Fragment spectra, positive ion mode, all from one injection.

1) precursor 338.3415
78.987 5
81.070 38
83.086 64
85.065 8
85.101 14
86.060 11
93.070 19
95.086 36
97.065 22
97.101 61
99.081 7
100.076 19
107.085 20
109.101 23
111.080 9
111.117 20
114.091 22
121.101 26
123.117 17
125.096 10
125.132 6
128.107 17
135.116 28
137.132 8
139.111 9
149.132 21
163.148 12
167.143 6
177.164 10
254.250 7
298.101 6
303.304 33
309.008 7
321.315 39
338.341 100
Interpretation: C22H44NO+; most likely C22H43NO as [M+H]+. No structure assigned. Estimated probability 0.97. It comes off at 9.1 min.
Peaks: 338.341 = C22H44NO+ precursor; 321.315 = C22H41O+ (loss of NH3); 303.304 = C22H39+ (loss of H2O + NH3); 177.164 = C13H21+; 167.143 = C11H19O+; 163.148 = C12H19+; 149.132 = C11H17+; 139.111 = C9H15O+; 137.132 = C10H17+; 135.116 = C10H15+; 128.107 = C7H14NO+; 125.132 = C9H17+; 125.096 = C8H13O+; 123.117 = C9H15+; 121.101 = C9H13+; 114.091 = C6H12NO+; 111.117 = C8H15+; 111.080 = C7H11O+; 109.101 = C8H13+; 107.085 = C8H11+; 100.076 = C5H10NO+; 99.081 = C6H11O+; 97.101 = C7H13+; 97.065 = C6H9O+; 95.086 = C7H11+; 93.070 = C7H9+; 86.060 = C4H8NO+; 85.101 = C6H13+; 85.065 = C5H9O+; 83.086 = C6H11+; 81.070 = C6H9+

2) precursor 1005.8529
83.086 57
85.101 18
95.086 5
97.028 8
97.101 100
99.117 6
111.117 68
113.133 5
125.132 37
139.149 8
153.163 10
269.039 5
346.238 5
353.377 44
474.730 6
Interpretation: C58H117O12+; most likely C29H58O6 as [2M+H]+. No structure assigned. Another ion of the same compound would help confirm this. Estimated probability 0.83. It comes off at 9.2 min.
Peaks: 353.377 = C24H49O+; 153.163 = C11H21+; 139.149 = C10H19+; 125.132 = C9H17+; 113.133 = C8H17+; 111.117 = C8H15+; 99.117 = C7H15+; 97.101 = C7H13+; 97.028 = C5H5O2+; 95.086 = C7H11+; 85.101 = C6H13+; 83.086 = C6H11+

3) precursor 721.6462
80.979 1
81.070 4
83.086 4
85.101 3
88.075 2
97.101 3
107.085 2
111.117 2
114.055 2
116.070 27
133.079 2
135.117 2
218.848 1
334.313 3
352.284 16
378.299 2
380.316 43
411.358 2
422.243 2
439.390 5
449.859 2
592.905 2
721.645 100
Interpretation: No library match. Formula candidates: C44H85N2O5+ (score 0.27, explains 84%). Fragments with one fitting formula: 116.070 C5H10NO2+, 97.101 C7H13+, 85.101 C6H13+, 83.086 C6H11+, 81.070 C6H9+. It comes off at 9.2 min.

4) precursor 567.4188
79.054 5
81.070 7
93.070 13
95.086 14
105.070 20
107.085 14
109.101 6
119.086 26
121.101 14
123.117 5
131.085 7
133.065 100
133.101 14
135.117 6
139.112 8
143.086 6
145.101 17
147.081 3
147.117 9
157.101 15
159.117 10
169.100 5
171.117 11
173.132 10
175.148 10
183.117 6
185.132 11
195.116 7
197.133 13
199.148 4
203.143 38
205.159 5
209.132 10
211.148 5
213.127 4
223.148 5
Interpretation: [M+H]+ of C40H54O2; a weak lead is 4'-hydroxyechinenone, CC(C=CC=C(C)C=CC1=C(C)C(=O)CCC1(C)C)=CC=CC=C(C)C=CC=C(C)C=CC1=C(C)C(O)CCC1(C)C or something close to it. Class: Prenol lipids. Estimated probability 0.51. It comes off at 9.5 min.
Peaks: 223.148 = C17H19+; 211.148 = C16H19+; 209.132 = C16H17+; 205.159 = C14H21O+; 203.143 = C14H19O+; 199.148 = C15H19+; 197.133 = C15H17+; 195.116 = C15H15+; 185.132 = C14H17+; 183.117 = C14H15+; 175.148 = C13H19+; 173.132 = C13H17+; 171.117 = C13H15+; 169.100 = C13H13+; 159.117 = C12H15+; 157.101 = C12H13+; 147.117 = C11H15+; 145.101 = C11H13+; 143.086 = C11H11+; 139.112 = C9H15O+; 135.117 = C10H15+; 133.101 = C10H13+; 133.065 = C9H9O+; 131.085 = C10H11+; 123.117 = C9H15+; 121.101 = C9H13+; 119.086 = C9H11+; 109.101 = C8H13+; 107.085 = C8H11+; 105.070 = C8H9+; 95.086 = C7H11+; 93.070 = C7H9+; 81.070 = C6H9+; 79.054 = C6H7+
Candidates for C40H54O2 [M+H]+, with the chance of each: 3'-Hydroxyechinenone, CC(C=CC=C(C)C=CC1=C(C)CC(O)CC1(C)C)=CC=CC=C(C)C=CC=C(C)C=CC1=C(C)C(=O)CCC1(C)C: 0.17; 4'-hydroxyechinenone, CC(C=CC=C(C)C=CC1=C(C)C(=O)CCC1(C)C)=CC=CC=C(C)C=CC=C(C)C=CC1=C(C)C(O)CCC1(C)C: 0.10; CC(C=CC=C(C)C=CC1=C(C)C(=O)CCC1(C)C)=CC=CC=C(C)C=CC=C(C)C=CC1=C(C)CCC(O)C1(C)C: 0.04; something else: 0.69

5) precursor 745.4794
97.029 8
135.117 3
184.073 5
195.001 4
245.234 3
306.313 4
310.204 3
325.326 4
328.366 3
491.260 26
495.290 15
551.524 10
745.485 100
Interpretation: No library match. No formula scored well. Fragments with one fitting formula: 135.117 C10H15+, 97.029 C5H5O2+. It comes off at 9.6 min.

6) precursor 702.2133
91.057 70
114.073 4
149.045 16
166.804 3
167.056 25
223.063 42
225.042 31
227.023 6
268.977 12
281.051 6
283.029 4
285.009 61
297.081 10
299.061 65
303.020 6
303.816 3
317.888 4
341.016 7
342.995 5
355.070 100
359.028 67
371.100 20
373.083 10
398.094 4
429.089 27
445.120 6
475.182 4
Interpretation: Likely siloxane background ion. Estimated probability 0.95. It comes off at 9.6 min.

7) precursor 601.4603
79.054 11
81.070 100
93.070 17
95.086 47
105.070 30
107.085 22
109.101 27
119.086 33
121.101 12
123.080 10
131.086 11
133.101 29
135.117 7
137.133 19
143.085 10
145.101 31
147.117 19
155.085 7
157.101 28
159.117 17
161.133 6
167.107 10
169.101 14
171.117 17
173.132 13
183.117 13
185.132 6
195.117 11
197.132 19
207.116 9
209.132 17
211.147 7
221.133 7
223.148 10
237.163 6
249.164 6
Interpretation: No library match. Formula candidates: C41H61O3+ (score 0.39, explains 100%); C34H66O6P+ (score 0.35, explains 100%). Fragments with one fitting formula: 173.132 C13H17+, 171.117 C13H15+, 169.101 C13H13+, 161.133 C12H17+, 159.117 C12H15+, 157.101 C12H13+, 155.085 C12H11+, 147.117 C11H15+, 145.101 C11H13+, 143.085 C11H11+, 137.133 C10H17+, 135.117 C10H15+, 133.101 C10H13+, 131.086 C10H11+, 123.080 C8H11O+, 121.101 C9H13+, 119.086 C9H11+, 109.101 C8H13+, 107.085 C8H11+, 105.070 C8H9+, 95.086 C7H11+, 93.070 C7H9+, 81.070 C6H9+, 79.054 C6H7+. It comes off at 10.0 min.

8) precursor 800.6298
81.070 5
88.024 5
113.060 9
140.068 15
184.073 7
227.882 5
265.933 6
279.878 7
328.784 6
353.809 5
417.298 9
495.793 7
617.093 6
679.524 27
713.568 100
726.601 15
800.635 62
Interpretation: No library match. No formula scored well. Fragments with one fitting formula: 113.060 C6H9O2+, 81.070 C6H9+. It comes off at 10.1 min.

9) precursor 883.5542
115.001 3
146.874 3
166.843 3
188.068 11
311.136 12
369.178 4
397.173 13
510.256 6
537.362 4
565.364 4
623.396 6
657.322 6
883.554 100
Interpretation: C50H76N4NaO8+; most likely C50H76N4O8 as [M+Na]+. No structure assigned. Another ion of the same compound would help confirm this. Estimated probability 0.77. It comes off at 10.1 min.
Peaks: 883.554 = C50H76N4NaO8+ precursor; 537.362 = C26H50N4NaO6+; 510.256 = C26H37N3NaO6+; 188.068 = C9H11NNaO2+

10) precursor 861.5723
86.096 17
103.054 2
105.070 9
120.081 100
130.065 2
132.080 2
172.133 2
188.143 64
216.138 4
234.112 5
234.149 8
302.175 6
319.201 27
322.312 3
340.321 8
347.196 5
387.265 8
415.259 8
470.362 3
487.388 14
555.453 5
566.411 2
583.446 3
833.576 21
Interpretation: C50H77N4O8+; most likely C50H76N4O8 as [M+H]+. No structure assigned. Estimated probability 0.82. It comes off at 10.1 min.
Peaks: 833.576 = C49H77N4O7+ (loss of CO); 555.453 = C35H59N2O3+; 487.388 = C30H51N2O3+; 415.259 = C24H35N2O4+; 387.265 = C23H35N2O3+; 347.196 = C19H27N2O4+; 340.321 = C21H42NO2+; 319.201 = C18H27N2O3+; 302.175 = C18H24NO3+; 234.149 = C14H20NO2+; 234.112 = C13H16NO3+; 216.138 = C14H18NO+; 188.143 = C13H18N+; 120.081 = C8H10N+; 105.070 = C8H9+; 86.096 = C5H12N+

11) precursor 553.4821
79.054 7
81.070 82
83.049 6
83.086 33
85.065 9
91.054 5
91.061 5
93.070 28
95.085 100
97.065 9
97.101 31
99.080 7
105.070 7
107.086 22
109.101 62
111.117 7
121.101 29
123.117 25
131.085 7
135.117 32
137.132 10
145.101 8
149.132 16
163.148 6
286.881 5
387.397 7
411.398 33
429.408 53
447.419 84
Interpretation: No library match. Formula candidates: C34H65O5+ (score 0.76, explains 88%). If right, neutral C34H64O5, [M+H]+. Assuming C34H65O5+: peaks explained: 447.419 C30H55O2+, 387.397 C28H51+, 163.148 C12H19+, 149.132 C11H17+, 145.101 C11H13+, 137.132 C10H17+, 135.117 C10H15+, 131.085 C10H11+, 123.117 C9H15+, 121.101 C9H13+, 111.117 C8H15+, 109.101 C8H13+, 107.086 C8H11+, 105.070 C8H9+, 99.080 C6H11O+, 97.101 C7H13+, 97.065 C6H9O+, 95.085 C7H11+, 93.070 C7H9+, 91.054 C7H7+, 85.065 C5H9O+, 83.086 C6H11+, 83.049 C5H7O+, 81.070 C6H9+, 79.054 C6H7+. It comes off at 10.1 min.

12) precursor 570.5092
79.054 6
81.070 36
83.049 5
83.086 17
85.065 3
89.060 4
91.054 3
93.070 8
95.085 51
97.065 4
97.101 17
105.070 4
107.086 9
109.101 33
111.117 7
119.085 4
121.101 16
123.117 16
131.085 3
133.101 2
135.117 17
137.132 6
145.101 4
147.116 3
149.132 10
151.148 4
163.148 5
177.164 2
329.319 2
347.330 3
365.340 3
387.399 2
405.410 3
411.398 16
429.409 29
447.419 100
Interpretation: Tentative composition C34H68NO5+. Another ion of the same compound would help confirm this. Estimated probability 0.80. It comes off at 10.2 min.
Peaks: 163.148 = C12H19+; 149.132 = C11H17+; 137.132 = C10H17+; 135.117 = C10H15+; 123.117 = C9H15+; 121.101 = C9H13+; 111.117 = C8H15+; 109.101 = C8H13+; 107.086 = C8H11+; 105.070 = C8H9+; 97.101 = C7H13+; 95.085 = C7H11+; 93.070 = C7H9+; 83.086 = C6H11+; 83.049 = C5H7O+; 81.070 = C6H9+; 79.054 = C6H7+

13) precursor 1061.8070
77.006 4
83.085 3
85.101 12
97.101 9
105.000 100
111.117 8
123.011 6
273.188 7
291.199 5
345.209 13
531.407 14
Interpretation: Tentative composition C60H117O10S2+. Estimated probability 0.58. It comes off at 10.4 min.
Peaks: 345.209 = C18H33O4S+; 291.199 = C15H31O3S+; 273.188 = C15H29O2S+; 123.011 = C3H7O3S+; 111.117 = C8H15+; 105.000 = C3H5O2S+; 97.101 = C7H13+; 85.101 = C6H13+; 77.006 = C2H5OS+
Candidates for C30H58O5S [2M+H]+, with the chance of each: Didodecyl 3,3'-sulphinylbispropionate, CCCCCCCCCCCCOC(=O)CC[S+]([O-])CCC(=O)OCCCCCCCCCCCC: 0.30; something else: 0.70

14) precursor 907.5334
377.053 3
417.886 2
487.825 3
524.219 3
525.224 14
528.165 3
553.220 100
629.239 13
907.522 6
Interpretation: Tentative composition C55H72N4NaO6+. Estimated probability 0.63. It comes off at 10.6 min.
Peaks: 553.220 = C33H30N4NaO3+
Candidates for C55H72N4O6 [M+Na]+, with the chance of each: Pheophytin-b, C=Cc1c(C)c2cc3nc(c4c5[nH]c(cc6nc(cc1[nH]2)C(C=O)=C6CC)c(C)c5C(=O)C4C(=O)OC)C(CCC(=O)OCC=C(C)CCCC(C)CCCC(C)CCCC(C)C)C3C: 0.30; something else: 0.70

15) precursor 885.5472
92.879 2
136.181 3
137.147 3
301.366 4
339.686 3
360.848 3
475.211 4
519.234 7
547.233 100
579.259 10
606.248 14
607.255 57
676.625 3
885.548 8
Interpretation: [M+H]+ of C55H72N4O6; a weak lead is Pheophytin-b, C=Cc1c(C)c2cc3nc(c4c5[nH]c(cc6nc(cc1[nH]2)C(C=O)=C6CC)c(C)c5C(=O)C4C(=O)OC)C(CCC(=O)OCC=C(C)CCCC(C)CCCC(C)CCCC(C)C)C3C or something close to it. Class: Tetrapyrroles and derivatives. Estimated probability 0.65. It comes off at 10.7 min.
Peaks: 885.548 = C55H73N4O6+ precursor; 607.255 = C35H35N4O6+; 606.248 = C35H34N4O6+•; 579.259 = C34H35N4O5+; 547.233 = C33H31N4O4+
Candidates for C55H72N4O6 [M+H]+, with the chance of each: Pheophytin-b, C=Cc1c(C)c2cc3nc(c4c5[nH]c(cc6nc(cc1[nH]2)C(C=O)=C6CC)c(C)c5C(=O)C4C(=O)OC)C(CCC(=O)OCC=C(C)CCCC(C)CCCC(C)CCCC(C)C)C3C: 0.65; something else: 0.35

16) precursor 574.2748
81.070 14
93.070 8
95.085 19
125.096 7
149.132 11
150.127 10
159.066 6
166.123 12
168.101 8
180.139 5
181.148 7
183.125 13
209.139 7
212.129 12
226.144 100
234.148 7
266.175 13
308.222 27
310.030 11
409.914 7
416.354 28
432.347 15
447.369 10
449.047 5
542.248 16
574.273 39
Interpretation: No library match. No formula scored well. Precursor loses CH4O to 542.248. Fragments with one fitting formula: 150.127 C10H16N+, 149.132 C11H17+, 125.096 C8H13O+, 95.085 C7H11+, 93.070 C7H9+, 81.070 C6H9+. It comes off at 10.7 min.

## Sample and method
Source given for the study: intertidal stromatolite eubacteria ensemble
MS platform: Q Exactive
Preparation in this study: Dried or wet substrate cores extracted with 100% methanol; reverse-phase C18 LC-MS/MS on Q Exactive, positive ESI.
Setting: Middle of pool
Material: stromatolite substrate core
Method: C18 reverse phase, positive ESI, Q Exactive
Extract: methanol (100%)
Core depth: middle
Time: day 1
Study: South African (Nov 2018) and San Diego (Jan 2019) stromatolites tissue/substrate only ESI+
